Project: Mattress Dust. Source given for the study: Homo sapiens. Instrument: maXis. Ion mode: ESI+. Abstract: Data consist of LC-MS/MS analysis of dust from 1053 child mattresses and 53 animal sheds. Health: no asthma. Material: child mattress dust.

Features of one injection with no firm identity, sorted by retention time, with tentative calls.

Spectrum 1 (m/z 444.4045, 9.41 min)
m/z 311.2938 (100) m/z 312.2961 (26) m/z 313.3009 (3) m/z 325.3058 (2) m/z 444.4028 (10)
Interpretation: Tentative composition C26H54NO4+. (p = 0.68).
Peaks: 444.4028: precursor; 311.2938: C20H39O2+ (C6H15NO2 lost)
Possible structures for C26H54NO4 [M]+ (probability): CCCCCCCCCCCCCCCCCC(=O)OCC[N+](C)(C)CCOCCO (in silico), p=0.11; something else, p=0.89

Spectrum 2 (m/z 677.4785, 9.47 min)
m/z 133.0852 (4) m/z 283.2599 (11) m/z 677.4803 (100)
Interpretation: [M+Na]+ of C34H70O11; a weak lead is CCCCCCCCCCCCCCOCCOCCOCCOCCOCCOCCOCCOCCOCCOCCO or something close to it. This ion alone may not settle the call. (p = 0.50).
Peaks: 677.4803: precursor; 283.2599: C18H35O2+; 133.0852: C6H13O3+

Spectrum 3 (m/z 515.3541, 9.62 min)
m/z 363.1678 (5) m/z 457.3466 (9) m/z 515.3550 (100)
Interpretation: Ion formula C26H52NaO8+; adduct and structure open. (p = 0.94).
Peaks: 515.3550: precursor; 457.3466: C24H50NaO6+ (C2H2O2 lost)

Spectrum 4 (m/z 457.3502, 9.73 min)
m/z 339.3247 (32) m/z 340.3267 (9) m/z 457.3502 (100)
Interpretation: Tentative composition C24H50NaO6+. This ion alone may not settle the call. (p = 0.73).
Peaks: 457.3502: precursor; 339.3247: C22H43O2+ (C2H7NaO4 lost)

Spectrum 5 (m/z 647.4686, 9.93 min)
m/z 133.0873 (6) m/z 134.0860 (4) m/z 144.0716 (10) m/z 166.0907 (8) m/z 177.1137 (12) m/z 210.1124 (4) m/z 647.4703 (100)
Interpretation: Tentative composition C33H68NaO10+. This scan alone may not settle the call.

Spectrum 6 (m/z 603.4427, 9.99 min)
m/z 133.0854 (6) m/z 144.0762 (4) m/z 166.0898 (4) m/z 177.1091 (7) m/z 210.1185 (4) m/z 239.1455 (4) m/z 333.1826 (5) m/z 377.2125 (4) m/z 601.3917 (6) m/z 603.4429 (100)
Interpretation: Tentative composition C31H64NaO9+. This scan alone may not settle the call.

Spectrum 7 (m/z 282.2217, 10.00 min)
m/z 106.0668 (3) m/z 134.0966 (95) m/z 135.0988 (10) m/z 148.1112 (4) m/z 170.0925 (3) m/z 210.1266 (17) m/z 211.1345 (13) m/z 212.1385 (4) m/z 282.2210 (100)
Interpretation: [M+H]+ of C20H27N; best candidate, uncertain: N-phenyl-4-(2,4,4-trimethylpentan-2-yl)aniline, CC(C)(C)CC(C)(C)c1ccc(Nc2ccccc2)cc1. Likely class: Benzene and substituted derivatives. (p = 0.58).
Peaks: 282.2210: precursor; 210.1266: C15H16N+ (C5H12 lost); 148.1112: C10H14N+ (C10H14 lost); 134.0966: C9H12N+ (C11H16 lost)
Possible structures for C20H27N [M+H]+ (probability): N-phenyl-4-(2,4,4-trimethylpentan-2-yl)aniline, CC(C)(C)CC(C)(C)c1ccc(Nc2ccccc2)cc1, p=0.58; DBDPA, CC(C)(C)c1ccc(Nc2ccc(C(C)(C)C)cc2)cc1, p=0.10; 4-(2-methylheptan-2-yl)-N-phenylaniline, CCCCCC(C)(C)c1ccc(Nc2ccccc2)cc1, p=0.06; something else, p=0.26

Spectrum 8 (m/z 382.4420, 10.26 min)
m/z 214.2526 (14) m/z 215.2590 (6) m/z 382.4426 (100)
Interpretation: Tentative composition C26H56N+. Likely class: Organonitrogen compounds. This scan alone may not settle the call. (p = 0.88).
Peaks: 382.4426: precursor; 214.2526: C14H32N+ (C12H24 lost)
Possible structures for C26H56N [M]+ (probability): hexadecyl-dimethyl-octylazanium, CCCCCCCCCCCCCCCC[N+](C)(C)CCCCCCCC, p=0.18; 2-ethylhexyl-hexadecyl-dimethylazanium, CCCCCCCCCCCCCCCC[N+](C)(C)CC(CC)CCCC, p=0.06; something else, p=0.76

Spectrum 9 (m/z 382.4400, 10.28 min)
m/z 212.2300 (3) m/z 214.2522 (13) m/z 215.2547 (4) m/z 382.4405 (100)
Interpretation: [M]+ of C26H56N; probably Didodecyl-dimethylammonium, CCCCCCCCCCCC[N+](C)(C)CCCCCCCCCCCC or a near isomer. Likely class: Organonitrogen compounds. (p = 0.80).
Peaks: 382.4405: precursor; 214.2522: C14H32N+ (C12H24 lost)
Possible structures for C26H56N [M]+ (probability): Didodecyl-dimethylammonium, CCCCCCCCCCCC[N+](C)(C)CCCCCCCCCCCC, p=0.80; something else, p=0.20

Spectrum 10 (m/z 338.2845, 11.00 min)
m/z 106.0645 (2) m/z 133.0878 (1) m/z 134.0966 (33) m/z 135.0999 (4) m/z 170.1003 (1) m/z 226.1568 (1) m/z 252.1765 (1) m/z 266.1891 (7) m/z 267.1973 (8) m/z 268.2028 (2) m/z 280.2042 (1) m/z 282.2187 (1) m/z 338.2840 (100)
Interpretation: Likely CC(C)(C)CC(C)(C)c1ccc(Nc2ccc(C(C)(C)C)cc2)cc1 (C24H35N, [M+H]+). Likely class: Benzene and substituted derivatives. (p = 0.75).
Peaks: 338.2840: precursor; 266.1891: C19H24N+ (C5H12 lost); 134.0966: C9H12N+; 106.0645: C7H8N+
Possible structures for C24H35N [M+H]+ (probability): CC(C)(C)CC(C)(C)c1ccc(Nc2ccc(C(C)(C)C)cc2)cc1, p=0.75; something else, p=0.25

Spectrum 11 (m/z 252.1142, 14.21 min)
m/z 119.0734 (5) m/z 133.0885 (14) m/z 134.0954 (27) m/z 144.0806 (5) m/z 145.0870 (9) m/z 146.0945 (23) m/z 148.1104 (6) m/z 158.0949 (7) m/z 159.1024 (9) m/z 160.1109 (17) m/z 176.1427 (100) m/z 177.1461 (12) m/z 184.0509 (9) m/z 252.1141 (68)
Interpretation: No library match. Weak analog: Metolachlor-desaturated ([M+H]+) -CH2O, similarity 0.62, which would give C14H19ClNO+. Ranked ion formulas (unconfirmed): C14H19ClNO+ (score 0.40, explains 91%).

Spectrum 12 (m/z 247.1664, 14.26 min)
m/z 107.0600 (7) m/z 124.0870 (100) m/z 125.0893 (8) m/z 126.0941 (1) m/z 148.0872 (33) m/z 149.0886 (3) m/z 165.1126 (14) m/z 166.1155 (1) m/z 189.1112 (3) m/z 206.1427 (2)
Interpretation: Tentative composition C12H19N6+. (p = 0.74).
Peaks: 165.1126: C8H13N4+ (C4H6N2 lost); 148.0872: C8H10N3+ (C4H9N3 lost); 124.0870: C6H10N3+ (C6H9N3 lost); 107.0600: C6H7N2+ (C6H12N4 lost)
